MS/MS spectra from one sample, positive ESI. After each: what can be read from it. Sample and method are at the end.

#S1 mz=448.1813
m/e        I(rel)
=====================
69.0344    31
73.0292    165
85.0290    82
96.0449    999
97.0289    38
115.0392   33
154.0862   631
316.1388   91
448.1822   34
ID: Ion formula probably C19H30NO11+. Estimated probability 0.81. Energy setting: 27.5.
Peaks: m/z 448.1822 C19H30NO11+ precursor; m/z 316.1388 C14H22NO7+; m/z 154.0862 C8H12NO2+; m/z 96.0449 C5H6NO+; m/z 85.0290 C4H5O2+; m/z 73.0292 C3H5O2+

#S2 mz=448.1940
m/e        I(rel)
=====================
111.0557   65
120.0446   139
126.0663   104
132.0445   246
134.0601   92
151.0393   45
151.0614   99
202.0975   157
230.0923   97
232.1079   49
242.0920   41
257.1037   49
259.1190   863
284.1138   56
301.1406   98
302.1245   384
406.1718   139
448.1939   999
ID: [M+H]+ of C19H25N7O6; best candidate, uncertain: NC1=NC2NCC(CNc3ccc(C(=O)NC(CCC(=O)O)C(=O)O)cc3)NC2C(=O)N1. Class: Carboxylic acids and derivatives. Estimated probability 0.57. Energy setting: 27.5.
Chance of each structure for C19H25N7O6 [M+H]+: NC1=NC2NCC(CNc3ccc(C(=O)NC(CCC(=O)O)C(=O)O)cc3)NC2C(=O)N1 0.57; none of these 0.43
Peaks: m/z 448.1939 C19H26N7O6+ precursor; m/z 406.1718 C18H24N5O6+; m/z 302.1245 C14H16N5O3+; m/z 257.1037 C13H13N4O2+; m/z 242.0920 C13H12N3O2+; m/z 232.1079 C12H14N3O2+; m/z 230.0923 C12H12N3O2+; m/z 202.0975 C11H12N3O+; m/z 151.0614 C6H7N4O+; m/z 151.0393 C8H7O3+; m/z 134.0601 C8H8NO+; m/z 132.0445 C8H6NO+; m/z 126.0663 C5H8N3O+; m/z 120.0446 C7H6NO+; m/z 111.0557 C5H7N2O+

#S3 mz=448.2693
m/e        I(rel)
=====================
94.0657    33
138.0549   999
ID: Ion formula probably C25H38NO6+. Estimated probability 0.53. Energy setting: 27.5.
Peaks: m/z 138.0549 C7H8NO2+

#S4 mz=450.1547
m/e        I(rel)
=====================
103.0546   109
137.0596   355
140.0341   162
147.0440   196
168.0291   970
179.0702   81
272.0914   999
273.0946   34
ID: C25H24NO7+; most likely C25H23NO7 as [M+H]+. No structure assigned. Estimated probability 0.89. Energy setting: 27.5.
Peaks: m/z 272.0914 C15H14NO4+; m/z 179.0702 C10H11O3+; m/z 168.0291 C7H6NO4+; m/z 147.0440 C9H7O2+; m/z 140.0341 C6H6NO3+; m/z 137.0596 C8H9O2+; m/z 103.0546 C8H7+

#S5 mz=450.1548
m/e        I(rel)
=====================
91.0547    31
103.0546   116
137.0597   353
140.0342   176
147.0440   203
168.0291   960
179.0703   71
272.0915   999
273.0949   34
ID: C25H24NO7+; most likely C25H23NO7 as [M+H]+. No structure assigned. Estimated probability 0.89. Energy setting: 27.5.
Peaks: m/z 272.0915 C15H14NO4+; m/z 179.0703 C10H11O3+; m/z 168.0291 C7H6NO4+; m/z 147.0440 C9H7O2+; m/z 140.0342 C6H6NO3+; m/z 137.0597 C8H9O2+; m/z 103.0546 C8H7+

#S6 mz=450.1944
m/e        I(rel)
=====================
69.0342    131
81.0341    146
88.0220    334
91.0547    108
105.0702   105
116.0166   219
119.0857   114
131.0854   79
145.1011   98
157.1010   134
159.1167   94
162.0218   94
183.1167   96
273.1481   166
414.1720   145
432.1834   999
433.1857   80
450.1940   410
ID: C23H32NO6S+; most likely C23H31NO6S as [M+H]+. No structure assigned. Estimated probability 0.73. Energy setting: 27.5.
Peaks: m/z 450.1940 C23H32NO6S+ precursor; m/z 432.1834 C23H30NO5S+; m/z 273.1481 C17H21O3+; m/z 183.1167 C14H15+; m/z 162.0218 C5H8NO3S+; m/z 159.1167 C12H15+; m/z 157.1010 C12H13+; m/z 145.1011 C11H13+; m/z 131.0854 C10H11+; m/z 119.0857 C9H11+; m/z 116.0166 C4H6NOS+; m/z 105.0702 C8H9+; m/z 91.0547 C7H7+; m/z 88.0220 C3H6NS+; m/z 81.0341 C5H5O+; m/z 69.0342 C4H5O+

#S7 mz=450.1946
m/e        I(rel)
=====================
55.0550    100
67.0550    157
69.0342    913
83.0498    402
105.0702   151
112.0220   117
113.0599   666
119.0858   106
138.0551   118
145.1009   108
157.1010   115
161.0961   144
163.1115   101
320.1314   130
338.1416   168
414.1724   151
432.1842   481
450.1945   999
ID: Ion formula probably C23H32NO6S+. Estimated probability 0.84. Energy setting: 27.5.
Peaks: m/z 450.1945 C23H32NO6S+ precursor; m/z 432.1842 C23H30NO5S+; m/z 414.1724 C23H28NO4S+; m/z 338.1416 C17H24NO4S+; m/z 320.1314 C17H22NO3S+; m/z 163.1115 C11H15O+; m/z 161.0961 C11H13O+; m/z 157.1010 C12H13+; m/z 145.1009 C11H13+; m/z 138.0551 C7H8NO2+; m/z 119.0858 C9H11+; m/z 113.0599 C6H9O2+; m/z 112.0220 C5H6NS+; m/z 105.0702 C8H9+; m/z 83.0498 C5H7O+; m/z 69.0342 C4H5O+; m/z 67.0550 C5H7+; m/z 55.0550 C4H7+

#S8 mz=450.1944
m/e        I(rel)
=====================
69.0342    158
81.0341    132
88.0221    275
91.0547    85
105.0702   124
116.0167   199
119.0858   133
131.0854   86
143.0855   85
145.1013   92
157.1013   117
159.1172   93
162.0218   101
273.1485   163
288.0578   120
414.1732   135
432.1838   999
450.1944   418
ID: C23H32NO6S+; most likely C23H31NO6S as [M+H]+. No structure assigned. Estimated probability 0.73. Energy setting: 27.5.
Peaks: m/z 450.1944 C23H32NO6S+ precursor; m/z 432.1838 C23H30NO5S+; m/z 414.1732 C23H28NO4S+; m/z 273.1485 C17H21O3+; m/z 162.0218 C5H8NO3S+; m/z 159.1172 C12H15+; m/z 157.1013 C12H13+; m/z 145.1013 C11H13+; m/z 143.0855 C11H11+; m/z 131.0854 C10H11+; m/z 119.0858 C9H11+; m/z 116.0167 C4H6NOS+; m/z 105.0702 C8H9+; m/z 91.0547 C7H7+; m/z 88.0221 C3H6NS+; m/z 81.0341 C5H5O+; m/z 69.0342 C4H5O+

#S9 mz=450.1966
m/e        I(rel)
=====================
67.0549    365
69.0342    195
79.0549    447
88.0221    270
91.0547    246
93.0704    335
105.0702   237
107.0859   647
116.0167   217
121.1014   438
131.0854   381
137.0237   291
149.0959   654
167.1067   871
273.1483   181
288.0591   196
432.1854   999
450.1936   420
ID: Ion formula probably C19H32NO11+. Estimated probability 0.60. Energy setting: 27.5.
Peaks: m/z 450.1936 C19H32NO11+ precursor; m/z 273.1483 C17H21O3+; m/z 167.1067 C10H15O2+; m/z 149.0959 C10H13O+; m/z 137.0237 C7H5O3+; m/z 131.0854 C10H11+; m/z 121.1014 C9H13+; m/z 107.0859 C8H11+; m/z 105.0702 C8H9+; m/z 93.0704 C7H9+; m/z 91.0547 C7H7+; m/z 79.0549 C6H7+; m/z 69.0342 C4H5O+; m/z 67.0549 C5H7+

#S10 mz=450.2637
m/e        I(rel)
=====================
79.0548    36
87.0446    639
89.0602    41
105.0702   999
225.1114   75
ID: C28H36NO4+; most likely C28H32O4 as [M+NH4]+. No structure assigned. Class: Benzene and substituted derivatives. Estimated probability 0.88. Energy setting: 27.5.
Peaks: m/z 105.0702 C8H9+; m/z 87.0446 C4H7O2+

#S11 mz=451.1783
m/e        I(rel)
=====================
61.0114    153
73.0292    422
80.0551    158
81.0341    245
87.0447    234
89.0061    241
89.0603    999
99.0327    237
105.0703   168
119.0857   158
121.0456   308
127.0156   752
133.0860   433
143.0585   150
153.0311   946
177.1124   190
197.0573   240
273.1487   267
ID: Fragments with one fitting formula: 133.0860 C6H13O3+, 119.0857 C9H11+, 105.0703 C8H9+, 89.0603 C4H9O2+, 87.0447 C4H7O2+, 81.0341 C5H5O+. Often a marker: 133.0860 (polyethylene glycol unit), 89.0603 (polyethylene glycol unit); isomers are possible. Energy setting: 27.5.

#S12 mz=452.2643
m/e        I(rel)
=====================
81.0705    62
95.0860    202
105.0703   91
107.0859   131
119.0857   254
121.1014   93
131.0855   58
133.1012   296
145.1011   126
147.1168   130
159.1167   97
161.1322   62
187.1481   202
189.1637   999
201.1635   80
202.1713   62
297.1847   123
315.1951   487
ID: C24H38NO7+; most likely C24H34O7 as [M+NH4]+. No structure assigned. Estimated probability 0.83. Energy setting: 27.5.
Peaks: m/z 315.1951 C20H27O3+; m/z 201.1635 C15H21+; m/z 189.1637 C14H21+; m/z 187.1481 C14H19+; m/z 161.1322 C12H17+; m/z 159.1167 C12H15+; m/z 147.1168 C11H15+; m/z 145.1011 C11H13+; m/z 133.1012 C10H13+; m/z 131.0855 C10H11+; m/z 121.1014 C9H13+; m/z 119.0857 C9H11+; m/z 107.0859 C8H11+; m/z 105.0703 C8H9+; m/z 95.0860 C7H11+; m/z 81.0705 C6H9+

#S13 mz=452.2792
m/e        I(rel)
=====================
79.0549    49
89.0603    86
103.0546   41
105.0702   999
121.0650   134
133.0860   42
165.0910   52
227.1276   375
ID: Formula candidates: C28H38NO4+ 0.89. Top candidate: [M+H]+ of C28H37NO4. Under C28H38NO4+: main product ions: 227.1276 C12H19O4+, 165.0910 C10H13O2+, 121.0650 C8H9O+, 105.0702 C8H9+, 103.0546 C8H7+, 79.0549 C6H7+. Energy setting: 27.5.

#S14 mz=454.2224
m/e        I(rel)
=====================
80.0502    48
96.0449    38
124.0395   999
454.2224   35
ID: Tentatively 6-O-Nicotinoylbarbatin C, CC1=CCCC2C1(C)C(OC(=O)c1cccnc1)C(O)C(C)(O)C2(C)C=CC1=CC(=O)OC1 or a related isomer (C26H31NO6, [M+H]+). Class: Prenol lipids. Estimated probability 0.52. Energy setting: 27.5.
Chance of each structure for C26H31NO6 [M+H]+: 6-O-Nicotinoylbarbatin C, CC1=CCCC2C1(C)C(OC(=O)c1cccnc1)C(O)C(C)(O)C2(C)C=CC1=CC(=O)OC1 0.13; none of these 0.87
Peaks: m/z 454.2224 C26H32NO6+ precursor; m/z 124.0395 C6H6NO2+; m/z 80.0502 C5H6N+

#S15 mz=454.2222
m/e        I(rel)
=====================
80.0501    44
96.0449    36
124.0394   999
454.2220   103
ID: Tentatively 6-O-Nicotinoylbarbatin C, CC1=CCCC2C1(C)C(OC(=O)c1cccnc1)C(O)C(C)(O)C2(C)C=CC1=CC(=O)OC1 or a related isomer (C26H31NO6, [M+H]+). Class: Prenol lipids. Estimated probability 0.52. Energy setting: 27.5.
Chance of each structure for C26H31NO6 [M+H]+: 6-O-Nicotinoylbarbatin C, CC1=CCCC2C1(C)C(OC(=O)c1cccnc1)C(O)C(C)(O)C2(C)C=CC1=CC(=O)OC1 0.13; none of these 0.87
Peaks: m/z 454.2220 C26H32NO6+ precursor; m/z 124.0394 C6H6NO2+; m/z 80.0501 C5H6N+

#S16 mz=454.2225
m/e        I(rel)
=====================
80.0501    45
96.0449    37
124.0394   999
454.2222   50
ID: Tentatively 6-O-Nicotinoylbarbatin C, CC1=CCCC2C1(C)C(OC(=O)c1cccnc1)C(O)C(C)(O)C2(C)C=CC1=CC(=O)OC1 or a related isomer (C26H31NO6, [M+H]+). Class: Prenol lipids. Estimated probability 0.52. Energy setting: 27.5.
Chance of each structure for C26H31NO6 [M+H]+: 6-O-Nicotinoylbarbatin C, CC1=CCCC2C1(C)C(OC(=O)c1cccnc1)C(O)C(C)(O)C2(C)C=CC1=CC(=O)OC1 0.13; none of these 0.87
Peaks: m/z 454.2222 C26H32NO6+ precursor; m/z 124.0394 C6H6NO2+; m/z 80.0501 C5H6N+

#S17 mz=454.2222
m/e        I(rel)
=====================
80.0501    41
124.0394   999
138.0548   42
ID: Tentatively 6-O-Nicotinoylbarbatin C, CC1=CCCC2C1(C)C(OC(=O)c1cccnc1)C(O)C(C)(O)C2(C)C=CC1=CC(=O)OC1 or a related isomer (C26H31NO6, [M+H]+). Estimated probability 0.52. Energy setting: 27.5.
Chance of each structure for C26H31NO6 [M+H]+: 6-O-Nicotinoylbarbatin C, CC1=CCCC2C1(C)C(OC(=O)c1cccnc1)C(O)C(C)(O)C2(C)C=CC1=CC(=O)OC1 0.13; none of these 0.87
Peaks: m/z 138.0548 C7H8NO2+; m/z 124.0394 C6H6NO2+; m/z 80.0501 C5H6N+

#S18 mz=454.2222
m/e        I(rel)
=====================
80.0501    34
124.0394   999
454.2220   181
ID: Tentatively 6-O-Nicotinoylbarbatin C, CC1=CCCC2C1(C)C(OC(=O)c1cccnc1)C(O)C(C)(O)C2(C)C=CC1=CC(=O)OC1 or a related isomer (C26H31NO6, [M+H]+). Estimated probability 0.52. Energy setting: 27.5.
Chance of each structure for C26H31NO6 [M+H]+: 6-O-Nicotinoylbarbatin C, CC1=CCCC2C1(C)C(OC(=O)c1cccnc1)C(O)C(C)(O)C2(C)C=CC1=CC(=O)OC1 0.13; none of these 0.87
Peaks: m/z 454.2220 C26H32NO6+ precursor; m/z 124.0394 C6H6NO2+

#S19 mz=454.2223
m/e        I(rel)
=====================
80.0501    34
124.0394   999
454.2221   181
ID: Tentatively 6-O-Nicotinoylbarbatin C, CC1=CCCC2C1(C)C(OC(=O)c1cccnc1)C(O)C(C)(O)C2(C)C=CC1=CC(=O)OC1 or a related isomer (C26H31NO6, [M+H]+). Class: Prenol lipids. Estimated probability 0.52. Energy setting: 27.5.
Chance of each structure for C26H31NO6 [M+H]+: 6-O-Nicotinoylbarbatin C, CC1=CCCC2C1(C)C(OC(=O)c1cccnc1)C(O)C(C)(O)C2(C)C=CC1=CC(=O)OC1 0.13; none of these 0.87
Peaks: m/z 454.2221 C26H32NO6+ precursor; m/z 124.0394 C6H6NO2+

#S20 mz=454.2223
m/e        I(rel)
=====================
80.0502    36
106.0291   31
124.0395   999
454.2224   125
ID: Tentatively 6-O-Nicotinoylbarbatin C, CC1=CCCC2C1(C)C(OC(=O)c1cccnc1)C(O)C(C)(O)C2(C)C=CC1=CC(=O)OC1 or a related isomer (C26H31NO6, [M+H]+). Class: Prenol lipids. Estimated probability 0.52. Energy setting: 27.5.
Chance of each structure for C26H31NO6 [M+H]+: 6-O-Nicotinoylbarbatin C, CC1=CCCC2C1(C)C(OC(=O)c1cccnc1)C(O)C(C)(O)C2(C)C=CC1=CC(=O)OC1 0.13; none of these 0.87
Peaks: m/z 454.2224 C26H32NO6+ precursor; m/z 124.0395 C6H6NO2+

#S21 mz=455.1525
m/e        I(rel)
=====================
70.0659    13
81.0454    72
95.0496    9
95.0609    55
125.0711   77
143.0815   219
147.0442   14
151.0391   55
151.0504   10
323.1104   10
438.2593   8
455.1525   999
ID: Formula candidates: C17H23N6O9+ 0.38. Fragments with one fitting formula: 143.0815 C6H11N2O2+, 125.0711 C6H9N2O+, 95.0609 C5H7N2+, 81.0454 C4H5N2+. Energy setting: 27.5.

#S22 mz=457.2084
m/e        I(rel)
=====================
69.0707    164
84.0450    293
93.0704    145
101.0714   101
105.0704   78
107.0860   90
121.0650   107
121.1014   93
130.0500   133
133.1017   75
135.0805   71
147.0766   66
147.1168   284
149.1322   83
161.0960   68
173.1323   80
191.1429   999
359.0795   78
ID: C22H33O10+; most likely C22H32O10 as [M+H]+. No structure assigned. Estimated probability 0.87. Energy setting: 27.5.
Chance of each structure for C22H32O10 [M+H]+: CC1=CC(=O)CC(C)(C)C1C=CC(C)OC1OC(COC(=O)CC(=O)O)C(O)C(O)C1O (in silico) 0.17; none of these 0.83
Peaks: m/z 191.1429 C13H19O+; m/z 173.1323 C13H17+; m/z 161.0960 C11H13O+; m/z 149.1322 C11H17+; m/z 147.1168 C11H15+; m/z 135.0805 C9H11O+; m/z 133.1017 C10H13+; m/z 121.1014 C9H13+; m/z 121.0650 C8H9O+; m/z 107.0860 C8H11+; m/z 105.0704 C8H9+; m/z 93.0704 C7H9+; m/z 69.0707 C5H9+

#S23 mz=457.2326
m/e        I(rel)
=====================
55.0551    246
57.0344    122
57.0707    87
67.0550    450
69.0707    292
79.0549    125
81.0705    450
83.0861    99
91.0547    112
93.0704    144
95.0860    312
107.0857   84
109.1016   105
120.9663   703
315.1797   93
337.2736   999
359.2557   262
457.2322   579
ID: Ion formula C21H39NaO7P+; adduct and structure open. Estimated probability 0.97. Energy setting: 27.5.
Peaks: m/z 457.2322 C21H39NaO7P+ precursor; m/z 359.2557 C21H36NaO3+; m/z 109.1016 C8H13+; m/z 107.0857 C8H11+; m/z 95.0860 C7H11+; m/z 93.0704 C7H9+; m/z 91.0547 C7H7+; m/z 83.0861 C6H11+; m/z 81.0705 C6H9+; m/z 79.0549 C6H7+; m/z 69.0707 C5H9+; m/z 67.0550 C5H7+; m/z 57.0707 C4H9+; m/z 57.0344 C3H5O+; m/z 55.0551 C4H7+

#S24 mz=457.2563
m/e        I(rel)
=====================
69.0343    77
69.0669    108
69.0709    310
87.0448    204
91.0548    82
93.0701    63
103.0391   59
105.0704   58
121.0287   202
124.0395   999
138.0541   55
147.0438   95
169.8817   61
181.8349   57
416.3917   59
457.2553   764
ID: Fragments with one fitting formula: 124.0395 C6H6NO2+, 105.0704 C8H9+, 103.0391 C4H7O3+, 93.0701 C7H9+, 91.0548 C7H7+. Energy setting: 27.5.

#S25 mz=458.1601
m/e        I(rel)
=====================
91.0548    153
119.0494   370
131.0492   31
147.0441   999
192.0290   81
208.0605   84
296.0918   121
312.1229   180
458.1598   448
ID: C27H24NO6+; most likely C27H23NO6 as [M+H]+. No structure assigned. Estimated probability 0.86. Energy setting: 27.5.
Peaks: m/z 458.1598 C27H24NO6+ precursor; m/z 312.1229 C18H18NO4+; m/z 296.0918 C17H14NO4+; m/z 208.0605 C10H10NO4+; m/z 192.0290 C9H6NO4+; m/z 147.0441 C9H7O2+; m/z 119.0494 C8H7O+; m/z 91.0548 C7H7+

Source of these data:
Organism listed for the study: Scutellaria barbata
Instrument: Q Exactive
Data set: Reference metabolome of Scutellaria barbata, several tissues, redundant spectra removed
